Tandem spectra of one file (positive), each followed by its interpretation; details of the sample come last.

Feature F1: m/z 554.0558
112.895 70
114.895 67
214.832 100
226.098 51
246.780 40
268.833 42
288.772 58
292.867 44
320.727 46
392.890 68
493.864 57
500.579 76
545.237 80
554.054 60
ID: Reads as inorganic or metal-containing ion. Observed at 0.4 min.

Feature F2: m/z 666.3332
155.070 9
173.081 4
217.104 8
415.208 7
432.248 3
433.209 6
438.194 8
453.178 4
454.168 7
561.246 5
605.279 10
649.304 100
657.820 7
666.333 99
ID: Ion formula probably C30H52NO15+. This spectrum alone may not be enough to confirm it. Observed at 0.6 min.
Fragment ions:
- 666.333 C30H52NO15+ (precursor)
- 649.304 C30H49O15+ loss of NH3
- 605.279 C28H45O14+ loss of C2H7NO
- 433.209 C20H33O10+
- 155.070 C8H11O3+
Ranked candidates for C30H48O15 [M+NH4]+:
- O=C1CCCCC(=O)OCCOCCOC(=O)CCCCC(=O)OCCOCCOC(=O)CCCCC(=O)OCCOCCO1 (in silico): 11%
- something else: 89%

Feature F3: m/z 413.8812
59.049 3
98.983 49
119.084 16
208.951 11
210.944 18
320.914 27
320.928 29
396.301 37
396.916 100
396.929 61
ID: Reads as inorganic or metal-containing ion. Observed at 0.7 min.

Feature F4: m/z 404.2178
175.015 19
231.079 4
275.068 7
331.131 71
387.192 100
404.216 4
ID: Reads as metal adduct ion. Observed at 0.7 min.

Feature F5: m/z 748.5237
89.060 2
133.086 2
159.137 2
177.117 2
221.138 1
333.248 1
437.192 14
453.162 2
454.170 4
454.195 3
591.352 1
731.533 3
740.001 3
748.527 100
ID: Low-mass fragments fit 133.086 C6H13O3+, 89.060 C4H9O2+. Observed at 0.9 min.

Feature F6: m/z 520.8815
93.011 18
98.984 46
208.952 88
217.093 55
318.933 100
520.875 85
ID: Reads as inorganic or metal-containing ion. Observed at 1.0 min.

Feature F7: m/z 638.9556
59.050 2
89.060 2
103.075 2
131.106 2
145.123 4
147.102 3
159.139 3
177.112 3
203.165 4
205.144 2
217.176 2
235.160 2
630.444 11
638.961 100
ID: Low-mass fragments fit 159.139 C9H19O2+, 147.102 C7H15O3+, 145.123 C8H17O2+, 89.060 C4H9O2+. Observed at 1.0 min.

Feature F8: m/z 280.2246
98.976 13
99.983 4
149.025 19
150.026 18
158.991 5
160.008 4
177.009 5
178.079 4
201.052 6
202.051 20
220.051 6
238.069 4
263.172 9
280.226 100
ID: Composition C15H31NNaO2+; not identified further. Another ion of the same compound would help confirm this. Observed at 1.4 min.

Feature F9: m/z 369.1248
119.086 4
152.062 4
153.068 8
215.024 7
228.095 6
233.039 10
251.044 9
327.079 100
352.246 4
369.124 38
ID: [M+H]+ of C21H21O4P; a weak lead is diphenyl (4-propan-2-ylphenyl) phosphate, CC(C)c1ccc(OP(=O)(Oc2ccccc2)Oc2ccccc2)cc1 or something close to it. Likely class: Organic phosphoric acids and derivatives. Observed at 1.4 min.
Fragment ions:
- 369.124 C21H22O4P+ (precursor)
- 327.079 C18H16O4P+ loss of C3H6
- 153.068 C5H14O3P+
Ranked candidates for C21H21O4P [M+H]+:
- 2-Isopropylphenyl diphenyl phosphate, CC(C)c1ccccc1OP(=O)(Oc1ccccc1)Oc1ccccc1: 30%
- diphenyl (4-propan-2-ylphenyl) phosphate, CC(C)c1ccc(OP(=O)(Oc2ccccc2)Oc2ccccc2)cc1: 19%
- diphenyl (3-propan-2-ylphenyl) phosphate, CC(C)c1cccc(OP(=O)(Oc2ccccc2)Oc2ccccc2)c1: 3%
- something else: 48%

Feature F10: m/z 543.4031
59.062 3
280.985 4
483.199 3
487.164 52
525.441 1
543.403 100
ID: Ion formula probably C32H56NaO5+. Another ion of the same compound would help confirm this. Observed at 2.0 min.

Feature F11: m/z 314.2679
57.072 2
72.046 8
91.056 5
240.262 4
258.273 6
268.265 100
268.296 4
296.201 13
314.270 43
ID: Likely formula C18H35NO3 ([M+H]+, ion C18H36NO3+). Observed at 2.3 min.
Fragment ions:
- 314.270 C18H36NO3+ (precursor)
- 268.265 C17H34NO+ loss of CH2O2

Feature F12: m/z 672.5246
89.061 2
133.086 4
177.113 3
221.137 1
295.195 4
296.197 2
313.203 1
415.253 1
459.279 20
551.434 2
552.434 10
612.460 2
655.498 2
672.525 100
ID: Likely formula C34H70O11 ([M+NH4]+, ion C34H74NO11+). Observed at 2.3 min.
Fragment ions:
- 672.525 C34H74NO11+ (precursor)
- 655.498 C34H71O11+ loss of NH3
- 459.279 C20H43O11+
- 415.253 C18H39O10+
- 296.197 C17H28O4+•
- 295.195 C20H25NO+•
- 177.113 C8H17O4+
- 133.086 C6H13O3+
- 89.061 C4H9O2+
Ranked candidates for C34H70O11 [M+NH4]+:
- CCCCCCCCCCCCCCOCCOCCOCCOCCOCCOCCOCCOCCOCCOCCO: 35%
- CCCCCCCCCCCCC(C)OCCOCCOCCOCCOCCOCCOCCOCCOCCOCCO (in silico): 5%
- something else: 60%

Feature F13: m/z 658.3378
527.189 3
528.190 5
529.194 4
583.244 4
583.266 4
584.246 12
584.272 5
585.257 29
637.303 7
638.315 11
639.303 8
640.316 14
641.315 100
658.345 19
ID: Tentative formulas, best first: C27H52N3O15+ 0.15. Observed at 2.7 min.

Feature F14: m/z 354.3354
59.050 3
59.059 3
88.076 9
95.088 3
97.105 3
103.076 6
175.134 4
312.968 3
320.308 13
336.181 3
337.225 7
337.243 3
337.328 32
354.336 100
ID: Low-mass fragments fit 103.076 C5H11O2+, 88.076 C4H10NO+. Observed at 4.1 min.

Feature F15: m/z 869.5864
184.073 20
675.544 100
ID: Ion formula probably C43H86N2O13P+. Another ion of the same compound would help confirm this. Observed at 5.3 min.
Fragment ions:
- 184.073 C5H15NO4P+

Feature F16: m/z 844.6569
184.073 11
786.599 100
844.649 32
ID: Ion formula probably C49H92NNaO6P+. Another ion of the same compound would help confirm this. Much of the strong signal is not assigned to this ion. Observed at 7.9 min.

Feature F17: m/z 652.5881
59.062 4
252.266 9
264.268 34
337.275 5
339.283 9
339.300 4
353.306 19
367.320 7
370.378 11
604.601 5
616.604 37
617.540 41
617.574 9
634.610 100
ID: Composition C40H78NO5+; not identified further. Observed at 8.4 min.

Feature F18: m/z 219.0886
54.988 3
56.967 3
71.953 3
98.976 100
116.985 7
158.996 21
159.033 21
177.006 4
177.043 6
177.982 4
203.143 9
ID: Reads as metal adduct ion. Observed at 12.4 min.

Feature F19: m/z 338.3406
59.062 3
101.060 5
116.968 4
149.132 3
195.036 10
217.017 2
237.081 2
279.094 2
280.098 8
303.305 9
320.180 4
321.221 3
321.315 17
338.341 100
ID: Composition C22H44NO+; not identified further. Observed at 14.2 min.

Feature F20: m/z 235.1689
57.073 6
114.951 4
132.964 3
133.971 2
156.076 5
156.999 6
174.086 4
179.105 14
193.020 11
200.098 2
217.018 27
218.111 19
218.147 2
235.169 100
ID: Ion formula probably C15H23O2+. This spectrum alone may not be enough to confirm it. Observed at 14.3 min.

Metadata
Organism or sample type: Homo sapiens
Study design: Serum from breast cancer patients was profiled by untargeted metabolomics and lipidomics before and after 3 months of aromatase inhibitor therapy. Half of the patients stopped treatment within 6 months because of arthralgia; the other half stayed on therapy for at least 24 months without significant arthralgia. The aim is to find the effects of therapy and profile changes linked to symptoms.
This injection: time: baseline; method: positive mode; treatment: before aromatase inhibitor therapy; clinical group: stopped therapy within 6 months due to arthralgia; material: serum
Data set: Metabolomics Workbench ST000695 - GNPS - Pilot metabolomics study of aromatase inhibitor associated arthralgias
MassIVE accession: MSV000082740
